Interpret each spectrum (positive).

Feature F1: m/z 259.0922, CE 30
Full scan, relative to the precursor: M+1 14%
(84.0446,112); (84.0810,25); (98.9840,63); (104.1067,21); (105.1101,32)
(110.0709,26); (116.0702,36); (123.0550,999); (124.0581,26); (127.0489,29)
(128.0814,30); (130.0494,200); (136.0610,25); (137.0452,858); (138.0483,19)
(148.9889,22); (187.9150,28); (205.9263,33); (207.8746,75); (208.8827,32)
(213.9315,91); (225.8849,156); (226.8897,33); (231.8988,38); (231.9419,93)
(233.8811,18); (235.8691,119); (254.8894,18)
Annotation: Best ion formula, uncertain: C10H15N2O6+. This scan alone may not settle the call. tR 2.6 min.
Peak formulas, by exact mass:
  m/z 130.0494 C5H8NO3+
  m/z 123.0550 C6H7N2O+
  m/z 84.0446 C4H6NO+
Ranked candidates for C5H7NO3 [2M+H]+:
  Pyroglutamic acid, O=C1CCC(C(=O)O)N1 30%
  4-Oxoproline, O=C1CNC(C(=O)O)C1 8%
  none of these 62%

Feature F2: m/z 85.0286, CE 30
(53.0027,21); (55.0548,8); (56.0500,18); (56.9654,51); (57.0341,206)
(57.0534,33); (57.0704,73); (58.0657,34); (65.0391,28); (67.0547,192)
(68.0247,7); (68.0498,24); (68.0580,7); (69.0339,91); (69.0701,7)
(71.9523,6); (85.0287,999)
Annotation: Precursor loses CO to 57.0341. Formula: undetermined. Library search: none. The spectrum may be mixed. tR 2.6 min.

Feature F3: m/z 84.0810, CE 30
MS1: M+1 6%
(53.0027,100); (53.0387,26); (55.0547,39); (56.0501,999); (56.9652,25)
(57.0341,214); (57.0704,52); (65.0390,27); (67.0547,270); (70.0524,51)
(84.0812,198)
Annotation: Likely formula C5H9N ([M+H]+, ion C5H10N+). tR 2.6 min.
Peak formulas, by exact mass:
  m/z 84.0812 C5H10N+ (precursor)
  m/z 67.0547 C5H7+ loss of NH3
  m/z 57.0704 C4H9+ loss of HCN
  m/z 56.0501 C3H6N+ loss of C2H4
Ranked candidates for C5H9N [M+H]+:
  Pentanenitrile, CCCCC#N 31%
  2-methyl-3-methylideneazetidine, C=C1CNC1C 4%
  none of these 65%

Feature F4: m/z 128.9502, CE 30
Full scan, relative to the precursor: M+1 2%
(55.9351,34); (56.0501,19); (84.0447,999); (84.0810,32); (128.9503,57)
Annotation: Best ion formula, uncertain: C2H3Cl2O2+. The call may need more than this one scan. Some main peaks are unassigned, so the spectrum may be mixed. tR 2.5 min.

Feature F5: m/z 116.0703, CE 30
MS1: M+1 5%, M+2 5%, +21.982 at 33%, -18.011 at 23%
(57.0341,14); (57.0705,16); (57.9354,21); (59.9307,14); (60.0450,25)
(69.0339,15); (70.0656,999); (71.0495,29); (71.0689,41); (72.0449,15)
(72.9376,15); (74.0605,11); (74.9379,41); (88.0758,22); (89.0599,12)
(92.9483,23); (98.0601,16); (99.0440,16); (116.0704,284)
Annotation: [M+H]+ of C5H9NO2; best candidate, uncertain: Proline, O=C(O)C1CCCN1. tR 2.5 min.
Peak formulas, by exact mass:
  m/z 116.0704 C5H10NO2+ (precursor)
  m/z 70.0656 C4H8N+ loss of CH2O2
Ranked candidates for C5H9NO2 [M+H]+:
  Proline, O=C(O)C1CCCN1 70%
  none of these 30%

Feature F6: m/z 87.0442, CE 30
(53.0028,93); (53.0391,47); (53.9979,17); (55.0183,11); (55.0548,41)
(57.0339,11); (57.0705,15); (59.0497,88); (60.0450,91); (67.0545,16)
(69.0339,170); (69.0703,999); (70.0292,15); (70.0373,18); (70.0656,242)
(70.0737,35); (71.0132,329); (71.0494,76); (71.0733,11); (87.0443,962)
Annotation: Low-mass fragments fit 71.0494 C4H7O+, 71.0132 C3H3O2+, 69.0339 C4H5O+. Formula: undetermined. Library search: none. The spectrum may be mixed. tR 2.5 min.

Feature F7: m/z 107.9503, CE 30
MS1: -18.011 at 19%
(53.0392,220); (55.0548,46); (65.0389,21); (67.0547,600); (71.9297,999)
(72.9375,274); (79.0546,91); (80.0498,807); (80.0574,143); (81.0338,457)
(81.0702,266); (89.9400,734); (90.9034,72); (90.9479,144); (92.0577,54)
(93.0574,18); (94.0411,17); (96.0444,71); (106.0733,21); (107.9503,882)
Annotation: Precursor loses H2O to 89.9400, 2 H2O to 71.9297. Formula: undetermined. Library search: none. tR 2.5 min.

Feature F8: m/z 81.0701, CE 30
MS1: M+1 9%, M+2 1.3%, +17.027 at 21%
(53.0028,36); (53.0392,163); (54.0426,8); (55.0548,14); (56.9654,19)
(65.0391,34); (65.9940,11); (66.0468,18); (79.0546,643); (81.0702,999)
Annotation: Precursor loses C2H4 to 53.0392. Low-mass fragments fit 79.0546 C6H7+. Formula: undetermined. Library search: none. tR 2.5 min.

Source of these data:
Species: Homo sapiens
Time: 72 h pyruvate deprivation
Treatment: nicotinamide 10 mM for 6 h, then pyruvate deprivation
Method: positive mode, HSS T3 reversed phase
Strain: RKO
Material: colorectal cancer cells
Sample metadata: genotype: wild-type
Title: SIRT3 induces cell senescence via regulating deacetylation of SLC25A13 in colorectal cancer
